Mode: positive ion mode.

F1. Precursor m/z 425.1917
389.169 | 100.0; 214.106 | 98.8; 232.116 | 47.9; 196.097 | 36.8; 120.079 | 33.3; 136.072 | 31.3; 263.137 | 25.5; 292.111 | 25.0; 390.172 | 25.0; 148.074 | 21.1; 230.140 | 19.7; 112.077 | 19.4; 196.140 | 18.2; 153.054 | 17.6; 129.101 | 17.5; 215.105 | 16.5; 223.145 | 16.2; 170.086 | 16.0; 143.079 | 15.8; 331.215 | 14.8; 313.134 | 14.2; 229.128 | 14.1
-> Losses from the precursor: 2 H2O to 389.169, C6H10O5 to 263.137. Low-mass fragments fit 112.077 C6H10NO+. Formula: undetermined. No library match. Retention 1.2 min.

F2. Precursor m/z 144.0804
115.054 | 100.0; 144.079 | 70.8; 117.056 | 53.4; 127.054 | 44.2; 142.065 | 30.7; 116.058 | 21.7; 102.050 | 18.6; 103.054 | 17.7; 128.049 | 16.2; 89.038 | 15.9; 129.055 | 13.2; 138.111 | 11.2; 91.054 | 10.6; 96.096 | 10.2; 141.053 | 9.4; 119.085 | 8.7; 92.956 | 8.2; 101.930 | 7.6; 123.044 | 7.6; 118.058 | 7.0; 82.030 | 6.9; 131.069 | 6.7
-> Losses from the precursor: NH3 to 127.054. Formula: undetermined. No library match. Retention 1.3 min.

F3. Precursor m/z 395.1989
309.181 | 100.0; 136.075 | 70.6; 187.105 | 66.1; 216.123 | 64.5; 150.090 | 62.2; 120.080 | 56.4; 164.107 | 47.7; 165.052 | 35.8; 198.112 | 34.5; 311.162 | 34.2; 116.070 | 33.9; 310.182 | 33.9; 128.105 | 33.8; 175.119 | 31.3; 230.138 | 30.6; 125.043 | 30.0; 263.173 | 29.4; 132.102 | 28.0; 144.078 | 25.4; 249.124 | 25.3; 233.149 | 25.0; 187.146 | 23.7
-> Best ion formula, uncertain: C18H27N4O6+. A better scan would help confirm this. Retention 1.4 min.
Assigned peaks: 120.080: C8H10N+; 132.102: C6H14NO2+; 136.075: C8H10NO+; 144.078: C5H10N3O2+; 164.107: C10H14NO+; 165.052: C4H9N2O5+; 175.119: C6H15N4O2+; 187.146: C9H19N2O2+; 198.112: C10H16NO3+; 233.149: C10H21N2O4+; 249.124: C13H17N2O3+; 263.173: C10H23N4O4+; 309.181: C16H25N2O4+ (C2H2N2O2 lost); 311.162: C15H23N2O5+ (C3H4N2O lost)

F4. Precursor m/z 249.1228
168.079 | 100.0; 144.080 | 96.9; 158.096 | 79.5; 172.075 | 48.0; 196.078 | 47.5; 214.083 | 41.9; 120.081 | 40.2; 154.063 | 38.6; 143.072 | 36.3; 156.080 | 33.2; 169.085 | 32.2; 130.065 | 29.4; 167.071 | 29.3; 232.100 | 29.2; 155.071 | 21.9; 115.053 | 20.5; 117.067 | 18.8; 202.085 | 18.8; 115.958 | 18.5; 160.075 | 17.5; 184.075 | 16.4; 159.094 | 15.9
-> Ion C13H17N2O3+, likely [M+H]+ of C13H16N2O3; structure open. Retention 1.4 min.
Assigned peaks: 117.067: C4H9N2O2+; 120.081: C8H10N+; 130.065: C9H8N+; 143.072: C7H11O3+; 144.080: C10H10N+; 155.071: C8H11O3+ (C5H6N2 lost); 156.080: C11H10N+ (C2H7NO3 lost); 158.096: C11H12N+ (C2H5NO3 lost); 167.071: C9H11O3+ (C4H6N2 lost); 172.075: C11H10NO+ (C2H7NO2 lost); 184.075: C12H10NO+ (CH7NO2 lost); 196.078: C13H10NO+ (2 H2O + NH3 lost); 202.085: C12H12NO2+ (CH5NO lost); 232.100: C13H14NO3+ (NH3 lost)
Structure candidates for C13H16N2O3 [M+H]+, most likely first: 26% 2-amino-3-[2-(2-hydroxyethyl)-1H-indol-3-yl]propanoic acid, NC(Cc1c(CCO)[nH]c2ccccc12)C(=O)O; 6% NC(CC12COCC1Nc1ccccc12)C(=O)O; 4% NC(CC12CCOC1Nc1ccccc12)C(=O)O; 4% NC(CC12OCCC1Nc1ccccc12)C(=O)O; 60% other

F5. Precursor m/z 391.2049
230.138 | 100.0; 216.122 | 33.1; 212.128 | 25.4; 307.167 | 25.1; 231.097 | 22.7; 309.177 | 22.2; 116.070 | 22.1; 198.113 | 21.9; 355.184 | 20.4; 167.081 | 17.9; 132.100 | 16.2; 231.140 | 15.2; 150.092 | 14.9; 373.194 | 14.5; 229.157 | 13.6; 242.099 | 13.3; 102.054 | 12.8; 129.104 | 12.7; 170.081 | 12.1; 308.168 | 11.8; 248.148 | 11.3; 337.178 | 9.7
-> Losses from the precursor: H2O to 373.194, 2 H2O to 355.184. Low-mass fragments fit 129.104 C6H13N2O+, 116.070 C5H10NO2+, 102.054 C4H8NO2+. Candidate ion formulas, none certain: C16H31N4O5S+ (score 0.10, explains 100%). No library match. Retention 1.4 min.

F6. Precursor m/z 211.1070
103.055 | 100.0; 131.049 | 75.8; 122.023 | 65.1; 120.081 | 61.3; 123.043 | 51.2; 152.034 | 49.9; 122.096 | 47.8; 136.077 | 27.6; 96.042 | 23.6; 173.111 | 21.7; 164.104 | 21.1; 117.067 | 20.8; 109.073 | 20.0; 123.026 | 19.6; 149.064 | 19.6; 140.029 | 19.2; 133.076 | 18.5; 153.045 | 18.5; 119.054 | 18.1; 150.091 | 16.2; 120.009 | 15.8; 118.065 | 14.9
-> Best ion formula, uncertain: C10H15N2O3+. This spectrum alone may not be enough to confirm it. Retention 1.5 min.
Assigned peaks: 103.055: C8H7+; 117.067: C4H9N2O2+ (C6H6O lost); 118.065: C8H8N+ (C2H7NO3 lost); 120.081: C8H10N+ (C2H5NO3 lost); 122.023: C6H4NO2+ (C4H11NO lost); 122.096: C8H12N+ (C2H3NO3 lost); 123.043: C7H7O2+ (C3H8N2O lost); 131.049: C9H7O+ (CH8N2O2 lost); 133.076: C8H9N2+ (C2H6O3 lost); 136.077: C8H10NO+ (C2H5NO2 lost); 150.091: C9H12NO+ (CH3NO2 lost); 152.034: C7H6NO3+ (C3H9N lost)

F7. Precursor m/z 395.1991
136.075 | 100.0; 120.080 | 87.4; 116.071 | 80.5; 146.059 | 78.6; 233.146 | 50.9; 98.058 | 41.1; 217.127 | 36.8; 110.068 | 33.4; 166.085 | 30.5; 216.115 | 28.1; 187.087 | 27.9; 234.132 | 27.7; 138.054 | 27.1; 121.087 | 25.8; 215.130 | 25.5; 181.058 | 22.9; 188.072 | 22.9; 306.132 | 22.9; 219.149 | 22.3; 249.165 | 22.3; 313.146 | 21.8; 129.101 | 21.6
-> Losses from the precursor: C6H10O5 to 233.146. Low-mass fragments fit 121.087 C5H13O3+, 116.071 C5H10NO2+. Formula: undetermined. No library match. Retention 1.7 min.

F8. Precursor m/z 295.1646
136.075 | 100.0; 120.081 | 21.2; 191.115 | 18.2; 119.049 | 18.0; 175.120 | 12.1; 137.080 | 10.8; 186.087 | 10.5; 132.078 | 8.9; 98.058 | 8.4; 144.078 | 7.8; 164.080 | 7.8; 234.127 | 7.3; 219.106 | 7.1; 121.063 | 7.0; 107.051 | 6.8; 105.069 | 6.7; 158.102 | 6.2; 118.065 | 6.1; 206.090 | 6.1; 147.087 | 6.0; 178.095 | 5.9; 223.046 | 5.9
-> Ion C15H23N2O4+, likely [M+H]+ of C15H22N2O4; structure open. Likely class: Carboxylic acids and derivatives. A better scan would help confirm this. Retention 1.7 min.
Assigned peaks: 118.065: C8H8N+; 119.049: C8H7O+; 120.081: C8H10N+

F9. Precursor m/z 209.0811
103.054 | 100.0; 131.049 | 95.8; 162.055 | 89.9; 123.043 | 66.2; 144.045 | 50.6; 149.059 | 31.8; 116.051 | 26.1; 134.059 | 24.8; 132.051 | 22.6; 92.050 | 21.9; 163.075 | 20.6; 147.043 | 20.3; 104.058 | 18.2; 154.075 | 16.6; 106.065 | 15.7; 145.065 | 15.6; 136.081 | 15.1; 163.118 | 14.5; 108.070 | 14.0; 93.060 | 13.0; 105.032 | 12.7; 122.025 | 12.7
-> Best ion formula, uncertain: C11H13O4+. Much of the strong signal is not assigned to this ion. Retention 1.7 min.

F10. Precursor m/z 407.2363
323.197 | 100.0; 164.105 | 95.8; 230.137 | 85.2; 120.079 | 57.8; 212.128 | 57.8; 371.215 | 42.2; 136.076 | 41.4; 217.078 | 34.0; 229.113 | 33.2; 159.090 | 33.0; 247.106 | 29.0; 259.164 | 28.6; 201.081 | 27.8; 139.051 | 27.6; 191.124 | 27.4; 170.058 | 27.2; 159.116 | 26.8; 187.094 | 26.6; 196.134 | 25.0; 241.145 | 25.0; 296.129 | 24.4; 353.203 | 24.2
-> Losses from the precursor: 2 H2O to 371.215, 3 H2O to 353.203. Formula: undetermined. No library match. Retention 1.8 min.

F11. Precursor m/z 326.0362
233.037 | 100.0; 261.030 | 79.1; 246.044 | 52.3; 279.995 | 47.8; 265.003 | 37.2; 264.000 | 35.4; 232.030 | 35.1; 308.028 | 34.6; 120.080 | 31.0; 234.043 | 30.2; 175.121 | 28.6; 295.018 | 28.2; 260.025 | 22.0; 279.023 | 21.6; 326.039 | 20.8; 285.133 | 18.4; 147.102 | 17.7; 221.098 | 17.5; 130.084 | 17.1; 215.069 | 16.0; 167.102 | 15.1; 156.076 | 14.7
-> Losses from the precursor: C2H6O to 279.995. Formula: undetermined. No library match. Retention 1.8 min.

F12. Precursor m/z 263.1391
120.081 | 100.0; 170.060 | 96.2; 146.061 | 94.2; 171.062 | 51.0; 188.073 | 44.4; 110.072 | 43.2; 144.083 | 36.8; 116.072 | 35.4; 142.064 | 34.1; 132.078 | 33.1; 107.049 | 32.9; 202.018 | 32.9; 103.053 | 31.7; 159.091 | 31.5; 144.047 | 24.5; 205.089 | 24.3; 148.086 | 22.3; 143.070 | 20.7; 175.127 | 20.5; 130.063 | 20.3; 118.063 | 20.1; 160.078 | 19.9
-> Best ion formula, uncertain: C14H19N2O3+. Retention 1.9 min.
Assigned peaks: 107.049: C7H7O+; 116.072: C5H10NO2+; 120.081: C8H10N+; 142.064: C10H8N+; 143.070: C7H11O3+; 146.061: C9H8NO+; 159.091: C10H11N2+; 170.060: C11H8NO+ (C3H11NO2 lost); 188.073: C11H10NO2+ (C3H9NO lost)

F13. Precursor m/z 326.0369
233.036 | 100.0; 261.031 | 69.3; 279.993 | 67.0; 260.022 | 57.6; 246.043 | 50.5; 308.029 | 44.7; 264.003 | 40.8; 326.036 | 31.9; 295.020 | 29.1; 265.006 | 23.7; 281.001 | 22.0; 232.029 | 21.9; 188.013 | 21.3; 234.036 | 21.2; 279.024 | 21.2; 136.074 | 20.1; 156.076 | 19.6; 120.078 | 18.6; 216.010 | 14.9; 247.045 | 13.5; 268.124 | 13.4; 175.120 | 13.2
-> Best ion formula, uncertain: C11H12N5O3S2+. A better scan would help confirm this. Retention 1.9 min.

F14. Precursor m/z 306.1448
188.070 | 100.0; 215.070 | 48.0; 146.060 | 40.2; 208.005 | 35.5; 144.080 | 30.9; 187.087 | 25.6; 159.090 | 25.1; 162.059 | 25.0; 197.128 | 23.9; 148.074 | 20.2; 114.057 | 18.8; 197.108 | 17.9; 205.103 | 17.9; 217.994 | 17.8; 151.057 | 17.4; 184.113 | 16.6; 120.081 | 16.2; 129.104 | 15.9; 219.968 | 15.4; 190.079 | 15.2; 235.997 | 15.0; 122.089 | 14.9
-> Best ion formula, uncertain: C15H20N3O4+. A better scan would help confirm this. Retention 1.9 min.
Assigned peaks: 120.081: C8H10N+; 129.104: C6H13N2O+; 144.080: C10H10N+; 146.060: C9H8NO+; 184.113: C13H14N+; 187.087: C11H11N2O+; 188.070: C11H10NO2+; 197.108: C13H13N2+; 197.128: C10H17N2O2+; 215.070: C13H11O3+ (C2H9N3O lost)
Structure candidates for C15H19N3O4 [M+H]+, most likely first: 10% Thr-Trp, CC(O)C(N)C(=O)NC(Cc1c[nH]c2ccccc12)C(=O)O; 90% other

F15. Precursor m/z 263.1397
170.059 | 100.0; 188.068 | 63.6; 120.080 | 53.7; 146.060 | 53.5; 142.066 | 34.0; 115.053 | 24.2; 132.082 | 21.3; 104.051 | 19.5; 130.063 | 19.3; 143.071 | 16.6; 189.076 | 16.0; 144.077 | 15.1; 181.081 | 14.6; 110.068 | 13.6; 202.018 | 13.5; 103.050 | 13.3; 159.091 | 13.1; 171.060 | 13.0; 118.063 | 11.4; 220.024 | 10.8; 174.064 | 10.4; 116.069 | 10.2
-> Ion C14H19N2O3+, likely [M+H]+ of C14H18N2O3; structure open. Retention 1.9 min.
Assigned peaks: 103.050: C3H7N2O2+; 104.051: C7H6N+; 120.080: C8H10N+; 132.082: C9H10N+; 142.066: C10H8N+; 146.060: C9H8NO+; 170.059: C11H8NO+ (C3H11NO2 lost)

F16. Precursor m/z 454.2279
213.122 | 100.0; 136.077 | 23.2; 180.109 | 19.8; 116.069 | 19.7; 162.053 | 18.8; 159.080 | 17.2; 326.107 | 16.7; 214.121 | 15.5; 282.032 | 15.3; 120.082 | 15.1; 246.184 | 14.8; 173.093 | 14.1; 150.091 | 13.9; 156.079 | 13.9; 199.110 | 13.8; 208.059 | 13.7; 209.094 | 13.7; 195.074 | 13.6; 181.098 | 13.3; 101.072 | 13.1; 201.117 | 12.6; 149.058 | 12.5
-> Low-mass fragments fit 101.072 C4H9N2O+. Formula: undetermined. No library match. Retention 1.9 min.

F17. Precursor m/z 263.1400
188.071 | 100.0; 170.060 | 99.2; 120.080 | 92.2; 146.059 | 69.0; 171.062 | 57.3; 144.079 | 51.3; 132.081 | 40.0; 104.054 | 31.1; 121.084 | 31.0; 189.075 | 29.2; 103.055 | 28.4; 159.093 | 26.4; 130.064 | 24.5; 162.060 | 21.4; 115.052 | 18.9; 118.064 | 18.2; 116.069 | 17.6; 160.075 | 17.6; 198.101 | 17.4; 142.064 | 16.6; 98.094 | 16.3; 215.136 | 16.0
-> Ion C14H19N2O3+, likely [M+H]+ of C14H18N2O3; structure open. Retention 2.0 min.
Assigned peaks: 103.055: C8H7+; 132.081: C9H10N+; 159.093: C10H11N2+; 170.060: C11H8NO+ (C3H11NO2 lost); 188.071: C11H10NO2+ (C3H9NO lost)

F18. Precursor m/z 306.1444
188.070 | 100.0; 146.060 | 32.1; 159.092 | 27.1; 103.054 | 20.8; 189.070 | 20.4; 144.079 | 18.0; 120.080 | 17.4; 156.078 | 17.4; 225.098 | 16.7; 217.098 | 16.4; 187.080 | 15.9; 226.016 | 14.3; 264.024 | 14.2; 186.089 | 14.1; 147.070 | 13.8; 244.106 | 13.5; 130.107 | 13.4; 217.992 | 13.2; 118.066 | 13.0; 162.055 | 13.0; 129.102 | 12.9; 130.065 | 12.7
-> Best ion formula, uncertain: C15H20N3O4+. A better scan would help confirm this. Retention 2.0 min.
Assigned peaks: 103.054: C8H7+; 118.066: C8H8N+; 120.080: C8H10N+; 129.102: C6H13N2O+; 130.065: C9H8N+; 146.060: C9H8NO+; 156.078: C6H10N3O2+; 159.092: C10H11N2+; 162.055: C9H8NO2+; 217.098: C12H13N2O2+ (C3H7NO2 lost)
Structure candidates for C15H19N3O4 [M+H]+, most likely first: 10% Thr-Trp, CC(O)C(N)C(=O)NC(Cc1c[nH]c2ccccc12)C(=O)O; 90% other

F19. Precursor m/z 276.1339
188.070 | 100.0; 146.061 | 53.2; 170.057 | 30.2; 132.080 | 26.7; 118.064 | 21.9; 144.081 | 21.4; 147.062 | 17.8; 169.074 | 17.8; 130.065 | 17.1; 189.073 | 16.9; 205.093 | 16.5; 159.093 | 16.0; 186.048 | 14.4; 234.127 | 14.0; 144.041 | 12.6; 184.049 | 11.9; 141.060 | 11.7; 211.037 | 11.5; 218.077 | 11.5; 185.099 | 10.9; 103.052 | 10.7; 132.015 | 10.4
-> Tentatively Alanyl-tryptophan, CC(N)C(=O)NC(Cc1c[nH]c2ccccc12)C(=O)O or a related isomer (C14H17N3O3, [M+H]+). A better scan would help confirm this. Retention 2.0 min.
Assigned peaks: 103.052: C3H7N2O2+; 130.065: C9H8N+; 144.041: C4H6N3O3+; 144.081: C10H10N+; 146.061: C9H8NO+; 159.093: C10H11N2+; 170.057: C6H8N3O3+; 188.070: C11H10NO2+ (C3H8N2O lost)
Structure candidates for C14H17N3O3 [M+H]+, most likely first: 57% Alanyl-tryptophan, CC(N)C(=O)NC(Cc1c[nH]c2ccccc12)C(=O)O; 43% other

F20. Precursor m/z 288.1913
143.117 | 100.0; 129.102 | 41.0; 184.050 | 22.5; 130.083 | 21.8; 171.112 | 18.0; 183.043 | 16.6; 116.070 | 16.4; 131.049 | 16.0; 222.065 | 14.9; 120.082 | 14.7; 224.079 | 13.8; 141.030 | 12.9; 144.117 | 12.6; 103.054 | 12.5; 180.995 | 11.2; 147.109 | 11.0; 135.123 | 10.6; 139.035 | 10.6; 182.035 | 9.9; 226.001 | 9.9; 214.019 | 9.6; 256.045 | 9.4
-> Best ion formula, uncertain: C13H26N3O4+. A better scan would help confirm this. Retention 2.0 min.

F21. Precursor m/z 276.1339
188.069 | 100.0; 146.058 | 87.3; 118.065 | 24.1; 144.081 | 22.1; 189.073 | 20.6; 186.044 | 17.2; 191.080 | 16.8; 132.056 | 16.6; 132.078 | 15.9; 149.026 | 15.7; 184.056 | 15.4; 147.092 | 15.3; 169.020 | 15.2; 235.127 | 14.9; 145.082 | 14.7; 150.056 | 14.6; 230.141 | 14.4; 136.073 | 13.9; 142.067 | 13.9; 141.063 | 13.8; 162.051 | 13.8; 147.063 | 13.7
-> Best ion formula, uncertain: C14H18N3O3+. A better scan would help confirm this. Much of the strong signal is not assigned to this ion. Retention 2.0 min.

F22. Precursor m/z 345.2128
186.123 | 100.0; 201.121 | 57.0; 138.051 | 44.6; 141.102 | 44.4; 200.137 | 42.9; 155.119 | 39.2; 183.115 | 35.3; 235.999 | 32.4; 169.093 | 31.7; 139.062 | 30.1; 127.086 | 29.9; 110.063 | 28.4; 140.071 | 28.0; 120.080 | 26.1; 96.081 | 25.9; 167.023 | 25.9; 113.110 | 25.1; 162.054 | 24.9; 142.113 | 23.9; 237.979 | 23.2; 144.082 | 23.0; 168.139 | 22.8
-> Best ion formula, uncertain: C15H29N4O5+. A better scan would help confirm this. Retention 2.1 min.
Assigned peaks: 96.081: C6H10N+; 127.086: C6H11N2O+; 139.062: C5H7N4O+; 140.071: C7H10NO2+; 141.102: C7H13N2O+; 144.082: C10H10N+; 155.119: C8H15N2O+; 168.139: C10H18NO+; 183.115: C9H15N2O2+; 186.123: C8H16N3O2+

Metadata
Organisms in the study include: Homo sapiens, Rattus norvegicus
Acquired on: maXis
Preparation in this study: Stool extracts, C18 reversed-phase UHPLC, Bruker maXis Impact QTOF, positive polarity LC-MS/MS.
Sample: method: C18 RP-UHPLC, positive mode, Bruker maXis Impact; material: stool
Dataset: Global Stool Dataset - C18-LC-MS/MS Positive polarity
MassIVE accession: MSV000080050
